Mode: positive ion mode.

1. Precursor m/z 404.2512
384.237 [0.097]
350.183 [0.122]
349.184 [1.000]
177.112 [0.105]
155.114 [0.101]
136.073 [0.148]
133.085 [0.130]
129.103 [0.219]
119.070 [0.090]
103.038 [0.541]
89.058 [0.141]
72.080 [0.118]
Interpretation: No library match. Formula: undetermined. Small ions: 129.103 C6H13N2O+, 119.070 C5H11O3+, 103.038 C4H7O3+, 89.058 C4H9O2+, 72.080 C4H10N+. RT = 2.8 min

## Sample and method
Organism: Homo sapiens
Acquired on: maXis
Preparation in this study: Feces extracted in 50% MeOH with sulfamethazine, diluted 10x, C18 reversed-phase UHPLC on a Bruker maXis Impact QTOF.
Treatment: no buffer
Extract: 50% methanol
Method: C18 RP-UHPLC, Bruker maXis Impact
Clinical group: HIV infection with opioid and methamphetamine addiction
Material: feces
Dataset: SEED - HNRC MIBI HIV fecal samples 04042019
